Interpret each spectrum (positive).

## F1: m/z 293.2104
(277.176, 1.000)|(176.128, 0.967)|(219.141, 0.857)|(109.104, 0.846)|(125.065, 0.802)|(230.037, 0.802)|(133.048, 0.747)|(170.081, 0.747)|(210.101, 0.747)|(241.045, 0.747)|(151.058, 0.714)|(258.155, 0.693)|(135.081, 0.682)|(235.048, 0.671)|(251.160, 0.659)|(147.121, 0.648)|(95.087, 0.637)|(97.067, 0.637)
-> Ion formula probably C18H29O3+. A better scan would help confirm this. Some main peaks are unassigned, so the spectrum may be mixed. Retention time: 225 s.

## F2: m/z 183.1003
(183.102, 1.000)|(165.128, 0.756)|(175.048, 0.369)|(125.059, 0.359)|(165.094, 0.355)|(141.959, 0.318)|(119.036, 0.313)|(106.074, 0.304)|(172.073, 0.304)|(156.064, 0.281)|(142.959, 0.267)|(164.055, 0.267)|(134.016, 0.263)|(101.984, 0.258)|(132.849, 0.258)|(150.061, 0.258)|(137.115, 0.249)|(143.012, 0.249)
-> Ion formula probably C10H15O3+. A better scan would help confirm this. Some main peaks are unassigned, so the spectrum may be mixed. Retention time: 213 s.

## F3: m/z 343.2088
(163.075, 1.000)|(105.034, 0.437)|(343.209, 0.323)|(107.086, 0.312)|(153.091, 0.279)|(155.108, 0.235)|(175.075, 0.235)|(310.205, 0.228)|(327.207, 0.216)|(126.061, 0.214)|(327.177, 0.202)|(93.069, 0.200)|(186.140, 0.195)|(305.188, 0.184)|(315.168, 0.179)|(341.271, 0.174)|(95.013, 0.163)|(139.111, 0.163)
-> By mass alone: 155.108 C9H15O2+, 107.086 C8H11+, 95.013 C5H3O2+. Retention time: 224 s.

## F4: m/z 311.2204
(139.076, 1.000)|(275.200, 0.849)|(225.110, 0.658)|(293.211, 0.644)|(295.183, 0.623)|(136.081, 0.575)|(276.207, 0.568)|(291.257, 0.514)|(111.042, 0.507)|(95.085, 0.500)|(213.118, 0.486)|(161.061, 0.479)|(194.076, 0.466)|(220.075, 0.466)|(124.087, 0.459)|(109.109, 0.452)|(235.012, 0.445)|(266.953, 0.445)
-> Ion formula probably C18H31O4+. A better scan would help confirm this. Some main peaks are unassigned, so the spectrum may be mixed. Retention time: 225 s.

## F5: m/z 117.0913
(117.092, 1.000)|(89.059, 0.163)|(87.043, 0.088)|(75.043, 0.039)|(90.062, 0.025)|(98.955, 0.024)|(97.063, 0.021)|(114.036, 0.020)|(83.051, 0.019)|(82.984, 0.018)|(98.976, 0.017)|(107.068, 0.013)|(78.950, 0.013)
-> Likely formula C6H12O2 ([M+H]+, ion C6H13O2+). A better scan would help confirm this. Confidence 0.91. Retention time: 214 s.
Candidates for C6H12O2 [M+H]+, with the chance of each: hexanoate, CCCCCC(=O)O: 17% | 2-Methylvaleric Acid, CCCC(C)C(=O)O: 11% | Butyl acetate, CCCCOC(C)=O: 7% | Methyl (R)-2-methylbutanoate, CCC(C)C(=O)OC: 6% | 2-ethylbutyric acid, CCC(CC)C(=O)O: 6% | not listed: 53%
Peaks: 75.043: C3H7O2+ loss of C3H6 | 87.043: C4H7O2+ loss of C2H6 | 89.059: C4H9O2+ loss of C2H4 | 117.092: C6H13O2+ (precursor)

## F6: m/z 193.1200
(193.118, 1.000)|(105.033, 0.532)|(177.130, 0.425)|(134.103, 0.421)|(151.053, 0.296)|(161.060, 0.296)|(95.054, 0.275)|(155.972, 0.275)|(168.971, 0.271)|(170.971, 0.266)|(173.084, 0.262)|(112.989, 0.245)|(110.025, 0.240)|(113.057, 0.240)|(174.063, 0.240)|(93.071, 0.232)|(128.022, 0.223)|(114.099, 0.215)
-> No annotation. Retention time: 225 s.

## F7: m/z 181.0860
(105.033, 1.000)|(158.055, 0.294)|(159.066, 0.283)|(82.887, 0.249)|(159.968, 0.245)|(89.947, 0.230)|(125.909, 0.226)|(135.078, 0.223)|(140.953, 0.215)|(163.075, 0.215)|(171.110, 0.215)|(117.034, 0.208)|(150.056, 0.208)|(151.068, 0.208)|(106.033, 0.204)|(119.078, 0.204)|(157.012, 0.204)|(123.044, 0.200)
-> The ion is C10H13O3+. Some main peaks are unassigned, so the spectrum may be mixed. Retention time: 211 s.

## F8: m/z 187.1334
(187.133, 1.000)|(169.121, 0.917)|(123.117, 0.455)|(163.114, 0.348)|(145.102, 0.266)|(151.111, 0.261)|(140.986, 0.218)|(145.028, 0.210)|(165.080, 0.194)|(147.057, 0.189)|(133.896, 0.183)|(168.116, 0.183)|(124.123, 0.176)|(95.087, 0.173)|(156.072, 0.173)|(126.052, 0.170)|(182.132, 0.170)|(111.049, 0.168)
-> Ion formula probably C10H19O3+. Some main peaks are unassigned, so the spectrum may be mixed. Retention time: 218 s.

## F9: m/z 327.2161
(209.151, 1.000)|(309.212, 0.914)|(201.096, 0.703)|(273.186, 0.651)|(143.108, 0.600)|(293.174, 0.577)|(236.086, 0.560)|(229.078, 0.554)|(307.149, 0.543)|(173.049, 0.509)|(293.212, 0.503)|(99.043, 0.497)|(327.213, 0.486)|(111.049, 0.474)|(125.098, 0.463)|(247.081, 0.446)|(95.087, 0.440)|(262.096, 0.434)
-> Ion formula probably C18H31O5+. A better scan would help confirm this. Some main peaks are unassigned, so the spectrum may be mixed. Retention time: 211 s.

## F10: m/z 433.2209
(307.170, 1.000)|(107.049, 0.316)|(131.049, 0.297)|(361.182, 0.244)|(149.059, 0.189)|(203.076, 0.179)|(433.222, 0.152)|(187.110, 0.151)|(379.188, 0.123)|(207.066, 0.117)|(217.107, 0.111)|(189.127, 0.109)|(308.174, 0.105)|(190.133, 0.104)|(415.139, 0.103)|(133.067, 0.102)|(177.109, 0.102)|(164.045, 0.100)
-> Likely formula C24H32O7 ([M+H]+, ion C24H33O7+). A better scan would help confirm this. Confidence 0.82. Retention time: 222 s.
Peaks: 107.049: C7H7O+ | 131.049: C9H7O+ | 149.059: C9H9O2+ | 187.110: C13H15O+ | 189.127: C13H17O+ | 207.066: C11H11O4+ | 217.107: C10H17O5+ | 307.170: C21H23O2+ | 361.182: C24H25O3+ loss of H8O4 | 379.188: C24H27O4+ loss of 3 H2O | 433.222: C24H33O7+ (precursor)

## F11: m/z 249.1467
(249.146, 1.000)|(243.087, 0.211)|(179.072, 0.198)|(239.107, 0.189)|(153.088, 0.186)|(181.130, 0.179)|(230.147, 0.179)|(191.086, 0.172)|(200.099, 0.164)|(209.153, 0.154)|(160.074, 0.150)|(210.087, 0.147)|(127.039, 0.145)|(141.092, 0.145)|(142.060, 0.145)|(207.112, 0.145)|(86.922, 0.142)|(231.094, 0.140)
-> The ion is C13H22NaO3+. Another ion of the same compound would help confirm this. Some main peaks are unassigned, so the spectrum may be mixed. Retention time: 216 s.

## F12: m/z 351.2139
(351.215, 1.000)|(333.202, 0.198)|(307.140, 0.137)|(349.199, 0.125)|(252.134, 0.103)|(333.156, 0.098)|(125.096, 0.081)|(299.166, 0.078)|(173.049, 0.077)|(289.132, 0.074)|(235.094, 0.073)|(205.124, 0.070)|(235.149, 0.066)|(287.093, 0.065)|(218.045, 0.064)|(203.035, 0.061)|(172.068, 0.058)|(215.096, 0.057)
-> Ion formula probably C18H32NaO5+. Another ion of the same compound would help confirm this. Retention time: 211 s.

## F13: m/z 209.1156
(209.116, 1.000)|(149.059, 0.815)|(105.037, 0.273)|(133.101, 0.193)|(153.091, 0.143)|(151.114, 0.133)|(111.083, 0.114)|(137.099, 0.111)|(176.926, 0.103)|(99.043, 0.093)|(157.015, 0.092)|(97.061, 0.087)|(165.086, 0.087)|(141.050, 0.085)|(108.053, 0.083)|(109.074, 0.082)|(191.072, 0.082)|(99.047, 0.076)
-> Ion formula probably C12H17O3+. A better scan would help confirm this. Retention time: 218 s.

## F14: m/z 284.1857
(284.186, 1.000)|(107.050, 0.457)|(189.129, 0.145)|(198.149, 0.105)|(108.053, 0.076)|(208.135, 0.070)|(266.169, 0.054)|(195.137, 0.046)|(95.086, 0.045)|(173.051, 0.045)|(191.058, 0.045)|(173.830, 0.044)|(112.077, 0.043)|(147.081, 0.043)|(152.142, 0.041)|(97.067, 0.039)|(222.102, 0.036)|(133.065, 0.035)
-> Ion formula probably C15H26NO4+. Confidence 0.81. Retention time: 221 s.
Peaks: 95.086: C7H11+ | 107.050: C7H7O+ | 112.077: C6H10NO+ | 133.065: C9H9O+ | 147.081: C10H11O+ | 195.137: C12H19O2+ loss of C3H7NO2 | 198.149: C11H20NO2+ loss of C4H6O2 | 208.135: C12H18NO2+ loss of C3H8O2 | 284.186: C15H26NO4+ (precursor)

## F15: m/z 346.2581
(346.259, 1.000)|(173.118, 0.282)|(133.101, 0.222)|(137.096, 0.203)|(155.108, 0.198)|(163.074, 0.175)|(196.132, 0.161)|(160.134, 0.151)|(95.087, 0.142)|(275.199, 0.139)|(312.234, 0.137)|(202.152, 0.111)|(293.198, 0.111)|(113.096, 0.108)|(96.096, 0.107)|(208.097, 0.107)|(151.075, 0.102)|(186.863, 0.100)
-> Ion formula probably C18H36NO5+. A better scan would help confirm this. Retention time: 220 s.

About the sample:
Source: Homo sapiens
Instrument: maXis (Bruker Daltonics maXis series)
Preparation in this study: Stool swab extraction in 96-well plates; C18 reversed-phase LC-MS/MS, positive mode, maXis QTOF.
Run details: material: human stool
Dataset: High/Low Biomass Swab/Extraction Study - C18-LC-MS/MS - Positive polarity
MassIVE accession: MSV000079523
